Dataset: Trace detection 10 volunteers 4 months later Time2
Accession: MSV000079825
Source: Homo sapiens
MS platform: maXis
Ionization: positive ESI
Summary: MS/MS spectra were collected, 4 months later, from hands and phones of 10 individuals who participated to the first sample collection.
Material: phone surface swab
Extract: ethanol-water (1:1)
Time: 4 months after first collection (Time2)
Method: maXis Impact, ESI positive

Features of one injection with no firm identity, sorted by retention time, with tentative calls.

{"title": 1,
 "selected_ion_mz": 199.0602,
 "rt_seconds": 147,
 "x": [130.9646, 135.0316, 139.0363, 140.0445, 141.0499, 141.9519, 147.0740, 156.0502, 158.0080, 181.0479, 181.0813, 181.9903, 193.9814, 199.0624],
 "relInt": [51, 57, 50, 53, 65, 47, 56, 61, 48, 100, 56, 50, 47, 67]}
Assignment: Tentative composition C9H11O5+. This scan alone may not settle the call. Some main peaks are unassigned, so the spectrum may be mixed.

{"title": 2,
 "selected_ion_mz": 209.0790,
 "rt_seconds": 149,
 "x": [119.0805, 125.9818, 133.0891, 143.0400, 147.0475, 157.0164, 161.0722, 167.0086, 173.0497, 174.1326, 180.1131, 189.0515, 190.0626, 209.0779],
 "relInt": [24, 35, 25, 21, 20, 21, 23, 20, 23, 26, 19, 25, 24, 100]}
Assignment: Tentative composition C9H14NaO4+. Another ion of the same compound would help confirm this. Some main peaks are unassigned, so the spectrum may be mixed.

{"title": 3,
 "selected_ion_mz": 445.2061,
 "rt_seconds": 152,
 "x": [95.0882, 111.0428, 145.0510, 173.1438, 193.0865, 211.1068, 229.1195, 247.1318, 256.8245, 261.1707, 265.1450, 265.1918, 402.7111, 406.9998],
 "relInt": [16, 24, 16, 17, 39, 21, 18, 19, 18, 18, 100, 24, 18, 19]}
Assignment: Tentative composition C21H33O10+. This scan alone may not settle the call. Some main peaks are unassigned, so the spectrum may be mixed.

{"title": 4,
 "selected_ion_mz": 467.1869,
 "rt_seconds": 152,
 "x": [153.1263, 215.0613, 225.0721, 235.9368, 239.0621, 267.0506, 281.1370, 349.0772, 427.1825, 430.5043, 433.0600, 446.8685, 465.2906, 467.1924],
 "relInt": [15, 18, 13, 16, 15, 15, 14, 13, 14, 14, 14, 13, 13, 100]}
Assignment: Tentative composition C21H32NaO10+. Another ion of the same compound would help confirm this. Some main peaks are unassigned, so the spectrum may be mixed.

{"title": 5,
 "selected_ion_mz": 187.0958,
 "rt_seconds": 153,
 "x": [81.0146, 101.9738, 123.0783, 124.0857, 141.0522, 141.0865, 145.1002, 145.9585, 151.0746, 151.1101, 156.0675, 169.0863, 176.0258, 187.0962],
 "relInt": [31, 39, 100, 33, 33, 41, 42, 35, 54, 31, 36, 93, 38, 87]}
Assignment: Tentative composition C9H15O4+. Some main peaks are unassigned, so the spectrum may be mixed.

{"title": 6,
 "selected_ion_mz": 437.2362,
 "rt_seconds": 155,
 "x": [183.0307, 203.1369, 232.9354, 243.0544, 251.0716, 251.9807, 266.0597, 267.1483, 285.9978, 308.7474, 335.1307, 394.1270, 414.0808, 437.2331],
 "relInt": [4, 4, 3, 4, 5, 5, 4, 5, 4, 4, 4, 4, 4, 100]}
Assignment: Tentative composition C18H38NaO10+. Another ion of the same compound would help confirm this.

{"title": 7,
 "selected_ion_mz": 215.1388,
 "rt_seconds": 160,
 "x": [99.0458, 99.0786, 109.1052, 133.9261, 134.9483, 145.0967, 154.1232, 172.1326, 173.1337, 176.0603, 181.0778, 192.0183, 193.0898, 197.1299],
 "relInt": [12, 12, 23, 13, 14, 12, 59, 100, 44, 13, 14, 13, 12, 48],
 "annotation": ["C5H7O2+", "C6H11O+", "", "", "", "C6H13N2O2+", "C9H16NO+", "C9H18NO2+", "", "", "", "", "", "C10H17N2O2+"]}
Assignment: Tentative composition C10H19N2O3+. Estimated probability 0.73.
Candidates for C10H18N2O3 [M+H]+, with the chance of each: Dethiobiotin, CC1NC(=O)NC1CCCCCC(=O)O: 0.25; something else: 0.75

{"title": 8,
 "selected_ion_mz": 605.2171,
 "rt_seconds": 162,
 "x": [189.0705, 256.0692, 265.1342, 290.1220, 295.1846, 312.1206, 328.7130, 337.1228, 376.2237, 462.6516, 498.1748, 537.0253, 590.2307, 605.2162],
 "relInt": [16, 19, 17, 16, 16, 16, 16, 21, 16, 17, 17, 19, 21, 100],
 "annotation": ["C15H9+", "", "", "", "C15H28NaO4+", "", "", "C15H22NaO7+", "", "", "", "", "", "precursor"]}
Assignment: Tentative composition C28H38NaO13+. This scan alone may not settle the call. Estimated probability 0.82.
Candidates for C28H38O13 [M+Na]+, with the chance of each: Lyoniresinol 9'-glucoside, COc1cc(C2c3c(cc(OC)c(O)c3OC)CC(CO)C2COC2OC(CO)C(O)C(O)C2O)cc(OC)c1O: 0.30; Lyoniresinol 9-glucoside, COc1cc(C2c3c(cc(OC)c(O)c3OC)CC(COC3OC(CO)C(O)C(O)C3O)C2CO)cc(OC)c1O: 0.05; COc1cc(C2c3c(cc(OC)c(OC)c3O)CC(COC3OC(CO)C(O)C(O)C3O)C2CO)cc(O)c1OC: 0.04; something else: 0.61

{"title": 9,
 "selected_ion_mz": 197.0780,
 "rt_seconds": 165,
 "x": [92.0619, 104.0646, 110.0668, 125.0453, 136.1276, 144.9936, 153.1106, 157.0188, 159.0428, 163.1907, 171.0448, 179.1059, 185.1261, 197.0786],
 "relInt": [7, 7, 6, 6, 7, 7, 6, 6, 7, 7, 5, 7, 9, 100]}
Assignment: Tentative composition C10H13O4+. This scan alone may not settle the call.

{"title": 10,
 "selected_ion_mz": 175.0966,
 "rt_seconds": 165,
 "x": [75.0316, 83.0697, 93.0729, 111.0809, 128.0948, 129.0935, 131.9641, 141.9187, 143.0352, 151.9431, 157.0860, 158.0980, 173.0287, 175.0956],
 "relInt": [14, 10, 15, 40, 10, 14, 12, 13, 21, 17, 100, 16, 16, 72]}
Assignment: Tentative composition C8H15O4+.

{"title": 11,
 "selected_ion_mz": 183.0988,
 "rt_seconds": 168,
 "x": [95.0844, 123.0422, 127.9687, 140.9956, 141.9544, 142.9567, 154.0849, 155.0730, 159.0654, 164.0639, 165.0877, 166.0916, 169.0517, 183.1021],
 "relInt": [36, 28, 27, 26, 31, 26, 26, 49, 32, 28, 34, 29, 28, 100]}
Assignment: Tentative composition C10H15O3+. This scan alone may not settle the call. Some main peaks are unassigned, so the spectrum may be mixed.

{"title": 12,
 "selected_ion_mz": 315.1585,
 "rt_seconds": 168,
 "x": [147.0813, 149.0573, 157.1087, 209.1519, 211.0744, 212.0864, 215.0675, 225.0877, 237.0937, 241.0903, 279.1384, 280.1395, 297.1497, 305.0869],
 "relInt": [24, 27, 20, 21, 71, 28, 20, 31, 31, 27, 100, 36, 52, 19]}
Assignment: Ion formula C19H23O4+; adduct and structure open. Some main peaks are unassigned, so the spectrum may be mixed.

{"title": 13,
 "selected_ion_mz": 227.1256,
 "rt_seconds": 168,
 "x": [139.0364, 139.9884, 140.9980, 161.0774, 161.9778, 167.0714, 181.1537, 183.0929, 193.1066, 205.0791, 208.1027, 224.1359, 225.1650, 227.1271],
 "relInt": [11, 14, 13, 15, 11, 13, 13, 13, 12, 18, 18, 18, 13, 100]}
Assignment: Ion formula C10H20NaO4+; adduct and structure open. Another ion of the same compound would help confirm this. Some main peaks are unassigned, so the spectrum may be mixed.

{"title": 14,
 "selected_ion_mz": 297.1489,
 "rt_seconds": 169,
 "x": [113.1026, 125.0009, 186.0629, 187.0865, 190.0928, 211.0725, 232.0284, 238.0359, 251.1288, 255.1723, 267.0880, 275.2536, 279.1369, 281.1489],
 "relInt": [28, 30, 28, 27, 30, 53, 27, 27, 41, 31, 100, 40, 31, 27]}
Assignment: Tentative composition C19H21O3+. This scan alone may not settle the call. Some main peaks are unassigned, so the spectrum may be mixed.

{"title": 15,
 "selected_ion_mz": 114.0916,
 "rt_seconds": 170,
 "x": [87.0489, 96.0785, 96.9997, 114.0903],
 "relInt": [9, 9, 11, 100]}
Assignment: Tentative composition C6H12NO+.

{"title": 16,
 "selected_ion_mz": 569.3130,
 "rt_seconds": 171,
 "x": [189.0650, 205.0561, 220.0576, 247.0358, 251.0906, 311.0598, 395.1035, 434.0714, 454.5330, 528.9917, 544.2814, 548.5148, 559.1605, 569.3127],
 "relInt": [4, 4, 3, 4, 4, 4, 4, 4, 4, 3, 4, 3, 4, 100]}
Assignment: Tentative composition C24H50NaO13+. Another ion of the same compound would help confirm this.

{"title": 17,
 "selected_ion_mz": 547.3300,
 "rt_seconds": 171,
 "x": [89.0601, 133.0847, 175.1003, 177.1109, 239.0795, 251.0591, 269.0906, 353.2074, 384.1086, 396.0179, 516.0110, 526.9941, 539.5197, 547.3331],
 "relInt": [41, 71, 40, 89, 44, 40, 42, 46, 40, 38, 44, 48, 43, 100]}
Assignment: Tentative composition C24H51O13+. This scan alone may not settle the call. Some main peaks are unassigned, so the spectrum may be mixed.

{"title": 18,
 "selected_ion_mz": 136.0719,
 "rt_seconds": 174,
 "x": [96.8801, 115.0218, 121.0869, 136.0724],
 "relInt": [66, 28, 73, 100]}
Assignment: Ion formula C6H11NNaO+; adduct and structure open. Another ion of the same compound would help confirm this.

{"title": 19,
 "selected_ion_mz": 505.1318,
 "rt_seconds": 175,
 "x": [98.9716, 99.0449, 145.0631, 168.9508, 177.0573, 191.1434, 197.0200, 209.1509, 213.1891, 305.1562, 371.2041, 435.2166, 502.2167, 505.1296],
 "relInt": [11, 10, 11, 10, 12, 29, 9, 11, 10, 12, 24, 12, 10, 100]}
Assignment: Tentative composition C22H26NaO12+. Another ion of the same compound would help confirm this.

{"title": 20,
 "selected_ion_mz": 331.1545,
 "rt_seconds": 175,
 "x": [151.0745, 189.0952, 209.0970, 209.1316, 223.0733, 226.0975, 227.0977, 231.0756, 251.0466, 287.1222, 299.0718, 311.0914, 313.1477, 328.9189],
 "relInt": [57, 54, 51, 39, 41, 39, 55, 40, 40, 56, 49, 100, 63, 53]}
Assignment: Tentative composition C19H23O5+. Some main peaks are unassigned, so the spectrum may be mixed.

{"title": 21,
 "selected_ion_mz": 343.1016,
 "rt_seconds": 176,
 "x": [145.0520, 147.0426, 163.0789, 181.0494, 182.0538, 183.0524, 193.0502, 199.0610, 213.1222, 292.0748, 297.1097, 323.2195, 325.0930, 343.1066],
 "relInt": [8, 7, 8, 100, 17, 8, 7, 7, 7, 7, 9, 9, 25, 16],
 "annotation": ["", "C9H7O2+", "", "C9H9O4+", "", "", "C10H9O4+", "C9H11O5+", "", "", "", "", "C15H17O8+", ""]}
Assignment: Tentative composition C15H19O9+. This scan alone may not settle the call. Estimated probability 0.74.

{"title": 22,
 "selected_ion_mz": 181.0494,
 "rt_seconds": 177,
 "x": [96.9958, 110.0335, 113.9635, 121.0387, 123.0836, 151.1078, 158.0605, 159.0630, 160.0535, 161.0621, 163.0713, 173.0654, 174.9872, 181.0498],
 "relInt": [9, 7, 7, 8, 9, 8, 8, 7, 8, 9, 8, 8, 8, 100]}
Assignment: Tentative composition C9H9O4+. This scan alone may not settle the call.

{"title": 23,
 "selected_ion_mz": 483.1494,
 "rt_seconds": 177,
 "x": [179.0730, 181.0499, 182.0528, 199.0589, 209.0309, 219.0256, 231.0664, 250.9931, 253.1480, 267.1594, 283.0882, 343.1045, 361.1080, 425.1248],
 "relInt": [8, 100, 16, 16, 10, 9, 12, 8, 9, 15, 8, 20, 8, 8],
 "annotation": ["", "C9H9O4+", "", "C9H11O5+", "C6H9O8+", "", "C13H11O4+", "", "", "C15H23O4+", "", "C15H19O9+", "", ""]}
Assignment: C22H27O12+; most likely C22H26O12 as [M+H]+. No structure assigned. Class: Tannins. This scan alone may not settle the call. Estimated probability 0.87.
Candidates for C22H26O12 [M+H]+, with the chance of each: 4-Hydroxy-2-methoxyphenol 1-O-(6-O-syringoyl)glucoside, COc1cc(O)ccc1OC1OC(COC(=O)c2cc(OC)c(O)c(OC)c2)C(O)C(O)C1O: 0.16; COc1cc(OC2OC(COC(=O)c3cc(OC)c(O)c(OC)c3)C(O)C(O)C2O)ccc1O: 0.09; something else: 0.75

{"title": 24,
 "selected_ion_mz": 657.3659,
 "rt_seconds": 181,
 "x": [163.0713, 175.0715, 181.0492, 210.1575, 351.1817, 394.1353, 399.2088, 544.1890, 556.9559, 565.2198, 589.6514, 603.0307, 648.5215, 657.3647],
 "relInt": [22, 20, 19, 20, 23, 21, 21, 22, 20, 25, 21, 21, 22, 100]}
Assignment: Tentative composition C28H58NaO15+. Another ion of the same compound would help confirm this.

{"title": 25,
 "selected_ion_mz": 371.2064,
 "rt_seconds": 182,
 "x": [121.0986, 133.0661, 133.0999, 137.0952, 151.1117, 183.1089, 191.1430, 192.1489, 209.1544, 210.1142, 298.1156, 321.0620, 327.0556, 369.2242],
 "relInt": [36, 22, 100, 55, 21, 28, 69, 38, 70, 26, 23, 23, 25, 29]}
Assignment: Tentative composition C19H31O7+. Some main peaks are unassigned, so the spectrum may be mixed.

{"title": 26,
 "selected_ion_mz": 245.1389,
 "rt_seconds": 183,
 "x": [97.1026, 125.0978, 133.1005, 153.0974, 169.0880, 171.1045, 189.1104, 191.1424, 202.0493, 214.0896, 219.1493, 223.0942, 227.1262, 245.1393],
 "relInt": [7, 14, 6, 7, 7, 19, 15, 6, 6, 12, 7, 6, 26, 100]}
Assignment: Tentative composition C12H21O5+. This scan alone may not settle the call.

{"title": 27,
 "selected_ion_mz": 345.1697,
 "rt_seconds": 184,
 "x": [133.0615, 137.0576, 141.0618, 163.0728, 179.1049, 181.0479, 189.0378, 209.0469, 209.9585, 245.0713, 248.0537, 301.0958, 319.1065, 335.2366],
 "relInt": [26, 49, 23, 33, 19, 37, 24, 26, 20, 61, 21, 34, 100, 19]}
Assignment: Tentative composition C20H25O5+. This scan alone may not settle the call. Some main peaks are unassigned, so the spectrum may be mixed.

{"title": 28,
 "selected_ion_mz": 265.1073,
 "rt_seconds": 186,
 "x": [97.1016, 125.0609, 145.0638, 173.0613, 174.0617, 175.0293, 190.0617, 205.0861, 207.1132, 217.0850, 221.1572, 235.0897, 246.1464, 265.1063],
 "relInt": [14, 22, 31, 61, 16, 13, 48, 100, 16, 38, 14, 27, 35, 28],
 "annotation": ["C7H13+", "C7H9O2+", "C10H9O+", "C11H9O2+", "", "", "", "C12H13O3+", "", "C13H13O3+", "", "", "", "precursor"]}
Assignment: Tentative composition C14H17O5+. Estimated probability 0.62.

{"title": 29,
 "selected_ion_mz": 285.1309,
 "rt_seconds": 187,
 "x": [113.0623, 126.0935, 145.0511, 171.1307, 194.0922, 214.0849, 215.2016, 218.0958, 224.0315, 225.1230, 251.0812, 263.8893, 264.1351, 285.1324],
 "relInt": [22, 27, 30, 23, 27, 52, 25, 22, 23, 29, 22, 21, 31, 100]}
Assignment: Tentative composition C12H22NaO6+. Another ion of the same compound would help confirm this. Some main peaks are unassigned, so the spectrum may be mixed.
